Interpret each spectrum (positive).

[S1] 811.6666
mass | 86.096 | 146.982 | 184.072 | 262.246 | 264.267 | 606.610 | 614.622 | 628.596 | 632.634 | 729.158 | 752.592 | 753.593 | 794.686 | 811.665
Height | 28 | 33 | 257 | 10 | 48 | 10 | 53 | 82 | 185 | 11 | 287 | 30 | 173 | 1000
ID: Likely the lipid SM 40:0;O2 (C45H93N2O6P, [M+Na]+). This scan alone may not settle the call. Confidence 0.71.
Assigned peaks: 86.096 C5H12N+ | 146.982 C2H5NaO4P+ | 752.592 C42H84NNaO6P+ (loss of C3H9N) | 811.665 precursor

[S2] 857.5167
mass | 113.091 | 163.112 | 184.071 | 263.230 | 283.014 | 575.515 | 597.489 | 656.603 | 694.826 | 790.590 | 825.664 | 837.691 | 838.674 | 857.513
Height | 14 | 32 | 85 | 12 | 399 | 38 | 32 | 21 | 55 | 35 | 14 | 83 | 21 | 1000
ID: Likely the lipid PI 34:2 (C43H79O13P, [M+Na]+). Confidence 0.71.
Assigned peaks: 163.112 C11H15O+ | 857.513 precursor

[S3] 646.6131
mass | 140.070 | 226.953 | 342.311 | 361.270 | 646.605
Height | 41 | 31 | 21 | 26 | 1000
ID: Ion formula C40H81NNaO3+; adduct and structure open. This ion alone may not settle the call.

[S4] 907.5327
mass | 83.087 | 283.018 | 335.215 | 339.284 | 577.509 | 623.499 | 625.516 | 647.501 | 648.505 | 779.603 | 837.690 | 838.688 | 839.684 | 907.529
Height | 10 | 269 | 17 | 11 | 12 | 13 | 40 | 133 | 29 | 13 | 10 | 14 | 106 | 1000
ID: Likely the lipid PI 38:5 (C47H81O13P, [M+Na]+). Confidence 0.83.
Assigned peaks: 283.018 C6H13NaO9P+ | 339.284 C19H40NaO3+ | 907.529 precursor

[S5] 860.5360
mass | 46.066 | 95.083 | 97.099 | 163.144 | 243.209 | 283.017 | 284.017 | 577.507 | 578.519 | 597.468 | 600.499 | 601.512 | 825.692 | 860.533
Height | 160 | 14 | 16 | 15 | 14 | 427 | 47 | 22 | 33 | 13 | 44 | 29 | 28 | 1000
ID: Likely the lipid PI 34:1 (C43H81O13P, [M+Na]+). What was isolated is the M+1 isotope of that ion. Confidence 0.87.

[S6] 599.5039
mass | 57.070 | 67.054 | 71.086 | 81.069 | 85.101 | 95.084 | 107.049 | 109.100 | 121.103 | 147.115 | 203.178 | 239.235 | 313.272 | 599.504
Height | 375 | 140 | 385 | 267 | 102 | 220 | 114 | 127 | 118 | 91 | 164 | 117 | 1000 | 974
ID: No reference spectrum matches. Ranked ion formulas (unconfirmed): C39H67O4+ 0.71. The first would be C39H66O4 as [M+H]+. If C39H67O4+: main product ions: 313.272 C19H37O3+, 239.235 C16H31O+, 203.178 C15H23+, 147.115 C11H15+, 109.100 C8H13+, 107.049 C7H7O+, 95.084 C7H11+, 85.101 C6H13+, 81.069 C6H9+, 71.086 C5H11+, 67.054 C5H7+, 57.070 C4H9+.

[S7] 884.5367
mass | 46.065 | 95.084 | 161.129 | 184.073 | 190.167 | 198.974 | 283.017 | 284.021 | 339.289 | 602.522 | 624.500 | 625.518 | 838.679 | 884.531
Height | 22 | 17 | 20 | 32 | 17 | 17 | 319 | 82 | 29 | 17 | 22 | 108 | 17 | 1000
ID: Likely the lipid PI 36:3 (C45H81O13P, [M+Na]+). What was isolated is the M+1 isotope of that ion. Confidence 0.83.

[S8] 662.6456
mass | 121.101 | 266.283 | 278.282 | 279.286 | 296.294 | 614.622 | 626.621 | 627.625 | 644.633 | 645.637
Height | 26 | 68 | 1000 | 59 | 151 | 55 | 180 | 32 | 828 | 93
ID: Tentatively the lipid Cer 43:2;O2 (C43H83NO3, [M+H]+). Confidence 0.58.
Assigned peaks: 266.283 C18H36N+ | 278.282 C19H36N+ | 296.294 C19H38NO+ | 614.622 C42H80NO+ (loss of CH4O2) | 626.621 C43H80NO+ (loss of 2 H2O) | 644.633 C43H82NO2+ (loss of H2O)

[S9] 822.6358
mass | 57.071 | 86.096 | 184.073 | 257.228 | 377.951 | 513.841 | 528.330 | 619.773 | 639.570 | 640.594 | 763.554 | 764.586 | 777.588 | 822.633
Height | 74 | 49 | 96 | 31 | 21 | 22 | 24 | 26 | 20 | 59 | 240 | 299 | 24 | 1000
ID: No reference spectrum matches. No confident formula. Small ions: 86.096 C5H12N+, 57.071 C4H9+.

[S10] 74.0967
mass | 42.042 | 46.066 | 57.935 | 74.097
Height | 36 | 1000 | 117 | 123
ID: Ion formula C4H12N+; adduct and structure open. Possibly formed in the source.

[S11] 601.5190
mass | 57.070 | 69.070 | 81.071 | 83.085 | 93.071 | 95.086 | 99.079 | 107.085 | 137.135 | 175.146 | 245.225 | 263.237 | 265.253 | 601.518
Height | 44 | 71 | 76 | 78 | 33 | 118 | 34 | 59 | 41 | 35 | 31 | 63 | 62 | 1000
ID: Ion formula probably C39H69O4+. Confidence 0.74.
Assigned peaks: 57.070 C4H9+ | 69.070 C5H9+ | 81.071 C6H9+ | 83.085 C6H11+ | 93.071 C7H9+ | 95.086 C7H11+ | 99.079 C6H11O+ | 107.085 C8H11+ | 245.225 C18H29+ | 263.237 C18H31O+ | 265.253 C18H33O+ | 601.518 precursor

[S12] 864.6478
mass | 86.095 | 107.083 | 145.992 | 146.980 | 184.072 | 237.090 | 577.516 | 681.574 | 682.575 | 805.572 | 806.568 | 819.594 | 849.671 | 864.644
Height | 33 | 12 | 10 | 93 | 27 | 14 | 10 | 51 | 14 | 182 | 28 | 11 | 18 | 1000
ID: C48H92NNaO8P+; most likely C48H92NO8P as [M+Na]+. No structure assigned. Likely class: Glycerophospholipids. This scan alone may not settle the call. Confidence 0.80.
Assigned peaks: 86.095 C5H12N+ | 146.980 C2H5NaO4P+ | 237.090 C16H13O2+ | 805.572 C45H83NaO8P+ (loss of C3H9N) | 806.568 C44H82NNaO8P+ (loss of C4H10) | 864.644 precursor

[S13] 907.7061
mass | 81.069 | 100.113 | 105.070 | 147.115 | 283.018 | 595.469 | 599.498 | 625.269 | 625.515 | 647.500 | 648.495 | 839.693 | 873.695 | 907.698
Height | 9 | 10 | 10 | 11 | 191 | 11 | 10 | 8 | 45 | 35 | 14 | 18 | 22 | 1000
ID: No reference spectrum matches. No confident formula. Small ions: 105.070 C8H9+, 100.113 C6H14N+.

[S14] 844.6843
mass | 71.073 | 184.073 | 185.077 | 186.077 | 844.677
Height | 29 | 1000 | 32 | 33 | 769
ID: C48H95NO8P+; most likely C48H94NO8P as [M+H]+. No structure assigned. Likely class: Glycerophospholipids. Confidence 0.87.
Assigned peaks: 184.073 C5H15NO4P+ | 844.677 precursor

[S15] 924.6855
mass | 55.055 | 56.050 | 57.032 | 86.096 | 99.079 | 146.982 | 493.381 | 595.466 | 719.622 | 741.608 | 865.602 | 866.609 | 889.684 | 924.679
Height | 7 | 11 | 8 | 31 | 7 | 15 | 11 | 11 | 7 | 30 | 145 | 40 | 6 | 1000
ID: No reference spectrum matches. No confident formula. Small ions: 86.096 C5H12N+, 57.032 C3H5O+, 56.050 C3H6N+, 55.055 C4H7+. Often a marker: 86.096 (leucine or isoleucine immonium); isomers are possible.

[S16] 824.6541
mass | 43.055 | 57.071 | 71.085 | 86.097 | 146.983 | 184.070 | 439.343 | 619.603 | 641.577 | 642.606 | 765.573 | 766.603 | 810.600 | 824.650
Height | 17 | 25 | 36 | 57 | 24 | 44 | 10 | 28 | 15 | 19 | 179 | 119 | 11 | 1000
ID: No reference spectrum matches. No confident formula. Small ions: 86.097 C5H12N+, 71.085 C5H11+, 57.071 C4H9+, 43.055 C3H7+.

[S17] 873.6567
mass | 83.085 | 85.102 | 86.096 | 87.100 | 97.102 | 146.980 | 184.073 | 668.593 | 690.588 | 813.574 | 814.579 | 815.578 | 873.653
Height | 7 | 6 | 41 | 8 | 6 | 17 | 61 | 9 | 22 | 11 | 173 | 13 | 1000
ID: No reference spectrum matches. No confident formula. Mass differences fit C3H9N to 814.579. Small ions: 86.096 C5H12N+.

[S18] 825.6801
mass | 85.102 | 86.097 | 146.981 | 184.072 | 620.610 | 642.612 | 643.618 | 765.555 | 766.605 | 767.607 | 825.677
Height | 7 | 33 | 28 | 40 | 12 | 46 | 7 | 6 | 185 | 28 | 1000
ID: Likely the lipid SM 41:0;O2 (C46H95N2O6P, [M+Na]+). Confidence 0.88.
Assigned peaks: 85.102 C6H13+ | 86.097 C5H12N+ | 620.610 C44H78N+ | 766.605 C43H86NNaO6P+ (loss of C3H9N) | 825.677 precursor

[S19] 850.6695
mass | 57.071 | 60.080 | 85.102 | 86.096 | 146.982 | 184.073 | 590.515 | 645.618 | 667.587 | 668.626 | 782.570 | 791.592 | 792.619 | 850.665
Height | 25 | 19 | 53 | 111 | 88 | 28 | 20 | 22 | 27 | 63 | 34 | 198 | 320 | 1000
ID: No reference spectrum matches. No confident formula. Mass differences fit C3H9N to 791.592. Small ions: 86.096 C5H12N+, 60.080 C3H10N+, 57.071 C4H9+.

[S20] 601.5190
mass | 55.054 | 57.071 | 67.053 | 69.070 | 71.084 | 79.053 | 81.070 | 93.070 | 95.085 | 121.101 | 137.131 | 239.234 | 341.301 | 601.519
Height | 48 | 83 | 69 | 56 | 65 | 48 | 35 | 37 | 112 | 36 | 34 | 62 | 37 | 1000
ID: Ion formula probably C39H69O4+.
Assigned peaks: 55.054 C4H7+ | 69.070 C5H9+ | 71.084 C5H11+ | 79.053 C6H7+ | 81.070 C6H9+ | 93.070 C7H9+ | 95.085 C7H11+ | 121.101 C9H13+ | 601.519 precursor

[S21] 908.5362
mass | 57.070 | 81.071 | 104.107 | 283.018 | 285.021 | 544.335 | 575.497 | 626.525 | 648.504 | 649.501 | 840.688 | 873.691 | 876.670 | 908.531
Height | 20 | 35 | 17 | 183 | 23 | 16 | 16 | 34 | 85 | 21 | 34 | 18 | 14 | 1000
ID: Likely the lipid PI 38:5 (C47H81O13P, [M+Na]+). What was isolated is the M+1 isotope of that ion. Confidence 0.80.

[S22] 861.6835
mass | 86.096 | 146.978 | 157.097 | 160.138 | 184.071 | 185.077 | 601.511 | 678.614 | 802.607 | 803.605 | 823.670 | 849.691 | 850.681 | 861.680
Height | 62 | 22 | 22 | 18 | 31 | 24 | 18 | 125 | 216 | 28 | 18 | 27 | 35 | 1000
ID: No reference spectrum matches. No confident formula. Mass differences fit C3H9N to 802.607. Small ions: 86.096 C5H12N+.

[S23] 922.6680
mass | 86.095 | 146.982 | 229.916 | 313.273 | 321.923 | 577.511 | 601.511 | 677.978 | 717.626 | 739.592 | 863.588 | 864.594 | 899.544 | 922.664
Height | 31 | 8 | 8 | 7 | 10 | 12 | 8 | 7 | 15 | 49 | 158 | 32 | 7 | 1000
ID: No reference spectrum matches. No confident formula. Mass differences fit C3H9N to 863.588. Small ions: 86.095 C5H12N+. Often a marker: 86.095 (leucine or isoleucine immonium); isomers are possible.

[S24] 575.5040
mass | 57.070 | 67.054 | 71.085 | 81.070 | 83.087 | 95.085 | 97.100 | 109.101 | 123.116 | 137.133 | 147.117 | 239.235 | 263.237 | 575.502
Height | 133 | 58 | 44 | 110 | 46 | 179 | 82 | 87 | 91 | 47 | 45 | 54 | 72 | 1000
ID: Ion formula probably C37H67O4+.
Assigned peaks: 57.070 C4H9+ | 67.054 C5H7+ | 71.085 C5H11+ | 81.070 C6H9+ | 95.085 C7H11+ | 97.100 C7H13+ | 109.101 C8H13+ | 123.116 C9H15+ | 137.133 C10H17+ | 147.117 C11H15+ | 239.235 C16H31O+ | 263.237 C18H31O+ | 575.502 precursor

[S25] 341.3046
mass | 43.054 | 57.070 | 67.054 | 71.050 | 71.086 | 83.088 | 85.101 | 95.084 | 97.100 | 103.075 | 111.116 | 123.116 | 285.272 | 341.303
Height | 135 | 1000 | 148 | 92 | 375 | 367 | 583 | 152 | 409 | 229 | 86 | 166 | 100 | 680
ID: Likely the lipid MG 18:0 (C21H42O4, [M+H-H2O]+). Confidence 0.79.
Assigned peaks: 43.054 C3H7+ | 57.070 C4H9+ | 67.054 C5H7+ | 71.050 C4H7O+ | 71.086 C5H11+ | 85.101 C6H13+ | 97.100 C7H13+ | 103.075 C5H11O2+ | 111.116 C8H15+ | 123.116 C9H15+ | 341.303 precursor

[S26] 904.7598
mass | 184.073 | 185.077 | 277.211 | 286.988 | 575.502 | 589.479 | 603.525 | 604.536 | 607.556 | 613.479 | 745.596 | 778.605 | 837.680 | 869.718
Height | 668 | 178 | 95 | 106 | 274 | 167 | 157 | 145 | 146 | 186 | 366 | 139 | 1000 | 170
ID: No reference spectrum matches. No confident formula. Mass differences fit H2O + NH3 to 869.718.

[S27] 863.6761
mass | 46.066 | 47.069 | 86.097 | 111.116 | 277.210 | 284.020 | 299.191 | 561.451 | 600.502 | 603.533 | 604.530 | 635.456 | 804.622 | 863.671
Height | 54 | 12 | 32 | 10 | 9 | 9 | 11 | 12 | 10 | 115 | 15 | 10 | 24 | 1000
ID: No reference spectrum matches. No confident formula. Small ions: 111.116 C8H15+, 86.097 C5H12N+, 46.066 C2H8N+.

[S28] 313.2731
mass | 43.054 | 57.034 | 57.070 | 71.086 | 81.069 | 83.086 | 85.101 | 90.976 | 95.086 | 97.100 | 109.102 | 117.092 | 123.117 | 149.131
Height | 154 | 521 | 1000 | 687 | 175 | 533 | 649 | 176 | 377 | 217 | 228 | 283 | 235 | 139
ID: Likely the lipid MG 16:0 (C19H38O4, [M+H-H2O]+). Confidence 0.81.
Assigned peaks: 43.054 C3H7+ | 57.034 C3H5O+ | 57.070 C4H9+ | 71.086 C5H11+ | 81.069 C6H9+ | 83.086 C6H11+ | 85.101 C6H13+ | 95.086 C7H11+ | 97.100 C7H13+ | 109.102 C8H13+ | 117.092 C6H13O2+ (loss of C13H24O) | 123.117 C9H15+ (loss of C10H22O3) | 149.131 C11H17+ (loss of C8H20O3)

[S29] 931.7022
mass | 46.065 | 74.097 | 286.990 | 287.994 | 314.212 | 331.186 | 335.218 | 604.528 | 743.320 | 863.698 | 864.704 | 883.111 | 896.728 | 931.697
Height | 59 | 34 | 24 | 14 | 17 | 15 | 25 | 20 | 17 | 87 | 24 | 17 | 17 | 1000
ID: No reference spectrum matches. No confident formula. Small ions: 74.097 C4H12N+, 46.065 C2H8N+.

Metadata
Sample origin: Homo sapiens
Instrument: 6545 Q-TOF LC/MS
Title: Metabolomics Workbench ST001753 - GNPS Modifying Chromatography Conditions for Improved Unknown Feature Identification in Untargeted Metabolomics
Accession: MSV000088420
